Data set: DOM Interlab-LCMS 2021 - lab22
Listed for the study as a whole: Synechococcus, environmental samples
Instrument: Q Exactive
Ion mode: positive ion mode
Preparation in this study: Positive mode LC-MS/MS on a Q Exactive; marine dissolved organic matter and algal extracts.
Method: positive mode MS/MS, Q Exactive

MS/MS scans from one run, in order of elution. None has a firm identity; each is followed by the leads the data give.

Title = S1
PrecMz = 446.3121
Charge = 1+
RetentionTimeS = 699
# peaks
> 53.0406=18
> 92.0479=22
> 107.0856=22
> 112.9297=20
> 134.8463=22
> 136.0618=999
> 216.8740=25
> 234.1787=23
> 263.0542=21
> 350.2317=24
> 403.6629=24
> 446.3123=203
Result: Low-mass fragments fit 136.0618 C5H6N5+. Tentative formulas, best first: C24H40N5O3+ 0.09. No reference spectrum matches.

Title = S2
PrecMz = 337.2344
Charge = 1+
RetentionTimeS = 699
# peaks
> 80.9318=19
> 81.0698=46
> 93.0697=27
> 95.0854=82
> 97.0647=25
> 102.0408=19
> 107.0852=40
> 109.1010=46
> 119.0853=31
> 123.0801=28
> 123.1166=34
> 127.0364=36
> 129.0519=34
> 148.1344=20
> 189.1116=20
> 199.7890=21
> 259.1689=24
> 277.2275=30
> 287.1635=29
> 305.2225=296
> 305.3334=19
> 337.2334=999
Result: Ion formula probably C18H34NaO4+. The call may need more than this one scan. Confidence 0.70.
Fragment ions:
- 337.2334 C18H34NaO4+ precursor
- 189.1116 C9H17O4+ (loss of C9H17Na)
- 129.0519 C4H10NaO3+
- 127.0364 C4H8NaO3+
- 123.1166 C9H15+
- 123.0801 C8H11O+
- 119.0853 C9H11+
- 109.1010 C8H13+
- 107.0852 C8H11+
- 97.0647 C6H9O+
- 95.0854 C7H11+
- 93.0697 C7H9+
- 81.0698 C6H9+

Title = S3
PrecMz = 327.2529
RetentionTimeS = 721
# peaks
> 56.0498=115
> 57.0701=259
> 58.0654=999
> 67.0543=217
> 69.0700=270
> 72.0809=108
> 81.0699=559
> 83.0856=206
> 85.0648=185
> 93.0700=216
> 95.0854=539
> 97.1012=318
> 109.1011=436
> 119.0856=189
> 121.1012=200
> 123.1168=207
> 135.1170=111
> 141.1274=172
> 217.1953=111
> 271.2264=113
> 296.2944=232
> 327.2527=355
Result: Ion formula C19H35O4+; adduct and structure open. Confidence 1.00.
Fragment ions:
- 327.2527 C19H35O4+ precursor
- 271.2264 C16H31O3+ (loss of C3H4O)
- 217.1953 C16H25+ (loss of C3H10O4)
- 141.1274 C9H17O+ (loss of C10H18O3)
- 135.1170 C10H15+ (loss of C9H20O4)
- 123.1168 C9H15+
- 121.1012 C9H13+
- 119.0856 C9H11+
- 109.1011 C8H13+
- 97.1012 C7H13+
- 95.0854 C7H11+
- 93.0700 C7H9+
- 85.0648 C5H9O+
- 83.0856 C6H11+
- 81.0699 C6H9+
- 69.0700 C5H9+
- 67.0543 C5H7+
- 57.0701 C4H9+

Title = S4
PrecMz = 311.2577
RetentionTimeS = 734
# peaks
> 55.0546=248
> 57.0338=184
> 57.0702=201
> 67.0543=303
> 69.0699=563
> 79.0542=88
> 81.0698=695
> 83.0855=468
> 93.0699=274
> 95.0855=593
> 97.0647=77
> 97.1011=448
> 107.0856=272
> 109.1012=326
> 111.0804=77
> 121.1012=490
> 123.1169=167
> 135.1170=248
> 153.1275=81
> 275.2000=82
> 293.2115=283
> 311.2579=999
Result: Ion C19H35O3+, likely [M+H-H2O]+ of C19H36O4; structure open. Confidence 0.88.
Fragment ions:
- 311.2579 C19H35O3+ precursor
- 153.1275 C10H17O+ (loss of C9H18O2)
- 135.1170 C10H15+ (loss of C9H20O3)
- 123.1169 C9H15+ (loss of C10H20O3)
- 121.1012 C9H13+ (loss of C10H22O3)
- 111.0804 C7H11O+
- 109.1012 C8H13+
- 107.0856 C8H11+
- 97.1011 C7H13+
- 97.0647 C6H9O+
- 95.0855 C7H11+
- 93.0699 C7H9+
- 83.0855 C6H11+
- 81.0698 C6H9+
- 79.0542 C6H7+
- 69.0699 C5H9+
- 67.0543 C5H7+
- 57.0702 C4H9+
- 57.0338 C3H5O+
- 55.0546 C4H7+

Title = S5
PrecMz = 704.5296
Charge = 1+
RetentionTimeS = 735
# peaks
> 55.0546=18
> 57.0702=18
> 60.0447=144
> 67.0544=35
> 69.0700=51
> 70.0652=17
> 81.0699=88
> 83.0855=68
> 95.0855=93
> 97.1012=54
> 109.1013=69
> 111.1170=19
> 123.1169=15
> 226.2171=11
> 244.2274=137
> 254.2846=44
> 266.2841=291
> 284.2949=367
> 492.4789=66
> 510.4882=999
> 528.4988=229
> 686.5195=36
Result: [M+H]+ of C38H73NO10; a weak lead is Alpha-Galactouronosylceramide II, CCCCCCCCCCCCCCCC(O)C(COC1OC(C(=O)O)C(O)C(O)C1O)NC(=O)C(O)CCCCCCCCCCCC or something close to it. Class: Sphingolipids. Confidence 0.70.
Fragment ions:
- 528.4988 C32H66NO4+ (loss of C6H8O6)
- 510.4882 C32H64NO3+ (loss of C6H10O7)
- 492.4789 C32H62NO2+
- 284.2949 C18H38NO+
- 266.2841 C18H36N+
- 254.2846 C17H36N+
- 244.2274 C14H30NO2+
- 109.1013 C8H13+
- 97.1012 C7H13+
- 95.0855 C7H11+
- 83.0855 C6H11+
- 81.0699 C6H9+
- 69.0700 C5H9+
- 60.0447 C2H6NO+
Possible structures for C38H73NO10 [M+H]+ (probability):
- Alpha-Galactouronosylceramide II, CCCCCCCCCCCCCCCC(O)C(COC1OC(C(=O)O)C(O)C(O)C1O)NC(=O)C(O)CCCCCCCCCCCC: 0.70
- something else: 0.30

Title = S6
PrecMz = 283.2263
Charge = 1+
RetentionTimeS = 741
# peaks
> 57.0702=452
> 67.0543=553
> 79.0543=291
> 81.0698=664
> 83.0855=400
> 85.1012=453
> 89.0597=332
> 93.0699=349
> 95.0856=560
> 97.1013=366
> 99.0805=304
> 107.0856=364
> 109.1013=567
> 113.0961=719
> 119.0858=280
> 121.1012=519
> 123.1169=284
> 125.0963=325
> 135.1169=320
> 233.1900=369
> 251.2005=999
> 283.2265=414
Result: Tentatively the lipid FA 16:2;O methyl ester (C17H30O3, [M+H]+). Confidence 0.60.
Fragment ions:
- 283.2265 C17H31O3+ precursor
- 251.2005 C16H27O2+ (loss of CH4O)
- 233.1900 C16H25O+ (loss of CH6O2)
- 135.1169 C10H15+ (loss of C7H16O3)
- 125.0963 C8H13O+ (loss of C9H18O2)
- 123.1169 C9H15+ (loss of C8H16O3)
- 121.1012 C9H13+ (loss of C8H18O3)
- 119.0858 C9H11+ (loss of C8H20O3)
- 113.0961 C7H13O+ (loss of C10H18O2)
- 109.1013 C8H13+ (loss of C9H18O3)
- 107.0856 C8H11+ (loss of C9H20O3)
- 99.0805 C6H11O+ (loss of C11H20O2)
- 97.1013 C7H13+ (loss of C10H18O3)
- 95.0856 C7H11+ (loss of C10H20O3)
- 93.0699 C7H9+ (loss of C10H22O3)
- 85.1012 C6H13+ (loss of C11H18O3)
- 83.0855 C6H11+
- 81.0698 C6H9+
- 79.0543 C6H7+
- 67.0543 C5H7+
- 57.0702 C4H9+

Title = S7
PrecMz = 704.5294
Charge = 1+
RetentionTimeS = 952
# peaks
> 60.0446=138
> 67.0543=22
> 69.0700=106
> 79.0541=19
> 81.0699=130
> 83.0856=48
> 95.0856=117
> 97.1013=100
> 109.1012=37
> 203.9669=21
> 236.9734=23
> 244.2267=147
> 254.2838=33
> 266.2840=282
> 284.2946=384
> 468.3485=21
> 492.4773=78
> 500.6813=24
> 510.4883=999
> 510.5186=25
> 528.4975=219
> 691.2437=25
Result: [M+H]+ of C38H73NO10; a weak lead is Alpha-Galactouronosylceramide II, CCCCCCCCCCCCCCCC(O)C(COC1OC(C(=O)O)C(O)C(O)C1O)NC(=O)C(O)CCCCCCCCCCCC or something close to it. Confidence 0.69.
Fragment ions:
- 528.4975 C32H66NO4+ (loss of C6H8O6)
- 510.4883 C32H64NO3+ (loss of C6H10O7)
- 492.4773 C32H62NO2+
- 284.2946 C18H38NO+
- 266.2840 C18H36N+
- 244.2267 C14H30NO2+
- 97.1013 C7H13+
- 95.0856 C7H11+
- 83.0856 C6H11+
- 81.0699 C6H9+
- 69.0700 C5H9+
- 60.0446 C2H6NO+
Possible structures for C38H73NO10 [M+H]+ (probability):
- Alpha-Galactouronosylceramide II, CCCCCCCCCCCCCCCC(O)C(COC1OC(C(=O)O)C(O)C(O)C1O)NC(=O)C(O)CCCCCCCCCCCC: 0.69
- something else: 0.31

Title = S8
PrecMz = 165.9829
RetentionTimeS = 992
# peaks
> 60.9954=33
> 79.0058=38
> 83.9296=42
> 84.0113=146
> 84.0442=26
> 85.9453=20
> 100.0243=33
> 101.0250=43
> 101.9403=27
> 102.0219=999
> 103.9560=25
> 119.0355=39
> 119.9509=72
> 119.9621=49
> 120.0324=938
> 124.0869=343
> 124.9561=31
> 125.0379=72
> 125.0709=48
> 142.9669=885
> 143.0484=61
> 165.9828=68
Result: Likely inorganic or metal-containing ion. Confidence 0.80.
